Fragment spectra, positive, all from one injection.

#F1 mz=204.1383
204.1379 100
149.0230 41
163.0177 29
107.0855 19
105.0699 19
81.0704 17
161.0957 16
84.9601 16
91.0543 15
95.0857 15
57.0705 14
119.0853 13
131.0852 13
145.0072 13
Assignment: Fragments: 161.0957 C11H13O+, 107.0855 C8H11+, 105.0699 C8H9+, 81.0704 C6H9+. Ion formula probably C13H18NO+. Estimated probability 0.59. Observed at 124 s.

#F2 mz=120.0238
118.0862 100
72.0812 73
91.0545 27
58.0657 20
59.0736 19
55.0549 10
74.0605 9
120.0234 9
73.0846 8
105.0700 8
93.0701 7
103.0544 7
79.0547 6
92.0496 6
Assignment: Low-mass fragments fit 55.0549 C4H7+. Observed at 126 s.

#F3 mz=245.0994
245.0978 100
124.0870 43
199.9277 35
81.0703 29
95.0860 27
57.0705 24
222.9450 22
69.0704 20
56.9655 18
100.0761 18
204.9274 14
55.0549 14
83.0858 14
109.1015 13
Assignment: Low-mass fragments fit 124.0870 C6H10N3+, 95.0860 C7H11+, 81.0703 C6H9+. Observed at 128 s.

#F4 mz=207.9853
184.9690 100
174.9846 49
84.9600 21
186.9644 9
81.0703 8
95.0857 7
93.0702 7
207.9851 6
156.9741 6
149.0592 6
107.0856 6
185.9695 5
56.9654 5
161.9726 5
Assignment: Likely inorganic or metal-containing ion. A better scan would help confirm this. Estimated probability 0.78. Observed at 124 s.

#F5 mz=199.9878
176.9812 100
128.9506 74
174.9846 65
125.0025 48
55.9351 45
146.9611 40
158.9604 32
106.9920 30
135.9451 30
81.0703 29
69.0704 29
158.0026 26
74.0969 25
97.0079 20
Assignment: Likely inorganic or metal-containing ion. Estimated probability 0.80. Observed at 127 s.

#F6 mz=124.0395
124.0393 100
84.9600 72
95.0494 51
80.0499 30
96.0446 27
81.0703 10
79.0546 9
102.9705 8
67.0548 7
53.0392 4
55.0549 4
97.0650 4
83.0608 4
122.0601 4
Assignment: Ion formula probably C6H6NO2+. Observed at 127 s.

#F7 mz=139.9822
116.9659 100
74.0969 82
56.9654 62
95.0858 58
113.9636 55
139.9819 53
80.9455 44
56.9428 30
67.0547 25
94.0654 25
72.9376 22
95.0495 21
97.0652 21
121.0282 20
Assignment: Likely inorganic or metal-containing ion. A better scan would help confirm this. Estimated probability 0.78. Observed at 126 s.

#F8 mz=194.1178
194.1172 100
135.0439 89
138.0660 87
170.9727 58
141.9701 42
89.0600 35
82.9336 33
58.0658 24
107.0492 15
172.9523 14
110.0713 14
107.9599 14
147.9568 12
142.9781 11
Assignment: Peaks explained: 135.0439 C8H7O2+, 107.0492 C7H7O+, 58.0658 C3H8N+. Likely formula C11H15NO2 ([M+H]+, ion C11H16NO2+). Observed at 124 s.

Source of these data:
Mass spectrometer: Q Exactive Plus
Study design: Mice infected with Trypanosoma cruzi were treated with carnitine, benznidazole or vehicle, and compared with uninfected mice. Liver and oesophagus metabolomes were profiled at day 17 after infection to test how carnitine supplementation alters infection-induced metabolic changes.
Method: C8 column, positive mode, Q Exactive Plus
Run type: pooled QC
Data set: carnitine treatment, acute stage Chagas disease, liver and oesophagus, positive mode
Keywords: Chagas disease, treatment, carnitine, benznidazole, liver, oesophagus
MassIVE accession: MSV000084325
